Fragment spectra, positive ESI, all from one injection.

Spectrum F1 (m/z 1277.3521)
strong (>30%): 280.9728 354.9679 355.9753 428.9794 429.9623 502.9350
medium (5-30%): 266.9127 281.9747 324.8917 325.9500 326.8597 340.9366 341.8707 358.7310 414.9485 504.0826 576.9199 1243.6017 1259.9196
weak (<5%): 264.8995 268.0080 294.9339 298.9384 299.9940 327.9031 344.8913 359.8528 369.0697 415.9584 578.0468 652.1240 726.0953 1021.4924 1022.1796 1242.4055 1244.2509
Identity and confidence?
Likely siloxane background ion. This scan alone may not settle the call. Retention 1561 s.

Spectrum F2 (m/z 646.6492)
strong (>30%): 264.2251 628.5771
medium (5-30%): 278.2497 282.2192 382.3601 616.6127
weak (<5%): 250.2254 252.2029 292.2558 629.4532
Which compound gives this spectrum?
Tentative composition C43H84NO2+. This scan alone may not settle the call. Much of the strong signal is not assigned to this ion. Retention 1538 s.

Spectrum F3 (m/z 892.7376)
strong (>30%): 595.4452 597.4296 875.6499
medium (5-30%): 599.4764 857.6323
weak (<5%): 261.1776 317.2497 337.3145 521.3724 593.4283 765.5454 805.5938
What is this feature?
Tentative composition C57H98NO6+. Much of the strong signal is not assigned to this ion. Retention 1552 s.

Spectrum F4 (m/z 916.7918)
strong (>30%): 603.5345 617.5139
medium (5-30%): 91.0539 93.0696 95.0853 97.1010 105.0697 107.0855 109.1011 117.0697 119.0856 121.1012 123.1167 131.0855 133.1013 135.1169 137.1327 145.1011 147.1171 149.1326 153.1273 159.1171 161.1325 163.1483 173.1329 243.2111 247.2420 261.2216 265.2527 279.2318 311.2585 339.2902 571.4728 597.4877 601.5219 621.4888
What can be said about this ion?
Tentative composition C57H106NO7+. Retention 1556 s.
Fragment ions: 617.5139 = C39H69O5+ | 603.5345 = C39H71O4+ | 571.4728 = C37H63O4+ | 339.2902 = C21H39O3+ | 311.2585 = C19H35O3+ | 279.2318 = C18H31O2+ | 265.2527 = C18H33O+ | 261.2216 = C18H29O+ | 247.2420 = C18H31+ | 243.2111 = C18H27+ | 173.1329 = C13H17+ | 163.1483 = C12H19+ | 161.1325 = C12H17+ | 159.1171 = C12H15+ | 153.1273 = C10H17O+ | 149.1326 = C11H17+ | 147.1171 = C11H15+ | 145.1011 = C11H13+ | 137.1327 = C10H17+ | 135.1169 = C10H15+ | 133.1013 = C10H13+ | 131.0855 = C10H11+ | 123.1167 = C9H15+ | 121.1012 = C9H13+ | 119.0856 = C9H11+ | 117.0697 = C9H9+ | 109.1011 = C8H13+ | 107.0855 = C8H11+ | 105.0697 = C8H9+ | 97.1010 = C7H13+ | 95.0853 = C7H11+ | 93.0696 = C7H9+ | 91.0539 = C7H7+

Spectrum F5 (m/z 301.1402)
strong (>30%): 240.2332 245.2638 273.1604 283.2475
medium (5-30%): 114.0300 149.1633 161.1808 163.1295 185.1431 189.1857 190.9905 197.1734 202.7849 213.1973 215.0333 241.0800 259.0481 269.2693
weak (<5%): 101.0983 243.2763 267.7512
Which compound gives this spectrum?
Tentative composition C16H22NaO4+. This scan alone may not settle the call. Retention 1549 s.

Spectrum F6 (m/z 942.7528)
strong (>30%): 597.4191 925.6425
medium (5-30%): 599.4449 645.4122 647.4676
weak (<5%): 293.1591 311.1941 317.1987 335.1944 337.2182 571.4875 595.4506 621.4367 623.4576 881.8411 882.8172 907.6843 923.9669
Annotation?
Tentative composition C61H100NO6+. Class: Glycerolipids. Retention 1555 s.
Fragment ions: 647.4676 = C42H63O5+ | 599.4449 = C41H59O3+ | 597.4191 = C40H55NO3+•

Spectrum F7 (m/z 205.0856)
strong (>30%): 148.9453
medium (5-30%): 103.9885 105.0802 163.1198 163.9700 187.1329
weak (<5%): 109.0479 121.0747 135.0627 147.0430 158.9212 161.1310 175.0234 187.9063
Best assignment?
Tentative composition C12H13O3+. This scan alone may not settle the call. Much of the strong signal is not assigned to this ion. Retention 1537 s.

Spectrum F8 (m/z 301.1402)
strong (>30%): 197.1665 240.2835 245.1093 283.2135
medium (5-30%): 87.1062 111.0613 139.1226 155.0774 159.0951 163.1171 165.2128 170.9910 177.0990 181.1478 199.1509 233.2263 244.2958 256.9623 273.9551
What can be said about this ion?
Tentative composition C16H22NaO4+. This scan alone may not settle the call. Retention 1558 s.

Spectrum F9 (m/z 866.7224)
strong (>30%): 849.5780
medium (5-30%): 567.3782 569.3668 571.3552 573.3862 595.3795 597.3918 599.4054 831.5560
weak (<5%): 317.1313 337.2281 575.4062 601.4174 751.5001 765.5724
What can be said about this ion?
Tentative composition C55H96NO6+. Much of the strong signal is not assigned to this ion. Retention 1550 s.

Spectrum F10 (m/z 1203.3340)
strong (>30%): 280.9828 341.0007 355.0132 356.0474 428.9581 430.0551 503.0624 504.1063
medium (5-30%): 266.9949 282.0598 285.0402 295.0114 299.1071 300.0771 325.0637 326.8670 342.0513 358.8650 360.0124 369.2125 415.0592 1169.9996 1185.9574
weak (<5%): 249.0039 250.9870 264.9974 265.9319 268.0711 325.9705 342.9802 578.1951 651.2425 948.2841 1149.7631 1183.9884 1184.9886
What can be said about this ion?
Likely siloxane background ion. This scan alone may not settle the call. Retention 1545 s.

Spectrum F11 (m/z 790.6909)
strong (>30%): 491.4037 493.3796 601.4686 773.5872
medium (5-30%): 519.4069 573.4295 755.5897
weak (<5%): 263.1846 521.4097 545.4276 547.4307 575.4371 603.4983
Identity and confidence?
Tentative composition C49H92NO6+. Much of the strong signal is not assigned to this ion. Retention 1559 s.

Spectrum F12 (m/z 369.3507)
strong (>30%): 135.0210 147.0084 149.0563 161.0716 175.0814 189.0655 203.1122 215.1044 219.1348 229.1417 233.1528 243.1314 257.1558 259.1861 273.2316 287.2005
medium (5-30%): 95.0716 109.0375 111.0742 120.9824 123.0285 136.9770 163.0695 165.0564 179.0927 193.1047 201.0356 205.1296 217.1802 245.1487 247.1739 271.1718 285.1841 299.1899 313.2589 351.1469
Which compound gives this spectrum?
Ion formula C27H45+; adduct and structure open. This scan alone may not settle the call. Much of the strong signal is not assigned to this ion. Retention 1541 s.

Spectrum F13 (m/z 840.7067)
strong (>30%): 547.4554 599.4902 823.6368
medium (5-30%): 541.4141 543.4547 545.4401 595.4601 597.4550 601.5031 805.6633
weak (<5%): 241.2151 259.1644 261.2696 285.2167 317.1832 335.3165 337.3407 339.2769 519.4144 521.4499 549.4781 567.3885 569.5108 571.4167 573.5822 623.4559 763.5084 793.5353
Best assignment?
Tentative composition C53H94NO6+. Retention 1550 s.

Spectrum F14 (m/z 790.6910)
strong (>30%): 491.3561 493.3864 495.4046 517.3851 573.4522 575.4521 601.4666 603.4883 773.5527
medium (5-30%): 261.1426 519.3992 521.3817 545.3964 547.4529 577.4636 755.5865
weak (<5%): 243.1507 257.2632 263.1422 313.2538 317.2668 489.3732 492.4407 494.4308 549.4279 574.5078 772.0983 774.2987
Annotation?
Tentative composition C49H92NO6+. Much of the strong signal is not assigned to this ion. Retention 1568 s.

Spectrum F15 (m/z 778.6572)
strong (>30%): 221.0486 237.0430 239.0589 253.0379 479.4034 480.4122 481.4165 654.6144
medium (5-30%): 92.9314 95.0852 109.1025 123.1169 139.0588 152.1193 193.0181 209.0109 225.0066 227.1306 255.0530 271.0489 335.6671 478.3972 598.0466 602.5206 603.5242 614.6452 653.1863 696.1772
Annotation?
Low-mass fragments fit 123.1169 C9H15+, 95.0852 C7H11+. Retention 1541 s.

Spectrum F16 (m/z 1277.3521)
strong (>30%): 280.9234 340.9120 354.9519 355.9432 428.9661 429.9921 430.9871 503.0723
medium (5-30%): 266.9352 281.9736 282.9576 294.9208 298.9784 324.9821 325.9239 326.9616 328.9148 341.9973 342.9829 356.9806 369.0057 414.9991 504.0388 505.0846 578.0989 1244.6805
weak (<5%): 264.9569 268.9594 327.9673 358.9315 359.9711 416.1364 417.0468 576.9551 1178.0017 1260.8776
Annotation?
Likely siloxane background ion. This scan alone may not settle the call. Retention 1561 s.

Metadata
Organism or sample type: Homo sapiens
Acquired on: LTQ Velos ETD
Sample: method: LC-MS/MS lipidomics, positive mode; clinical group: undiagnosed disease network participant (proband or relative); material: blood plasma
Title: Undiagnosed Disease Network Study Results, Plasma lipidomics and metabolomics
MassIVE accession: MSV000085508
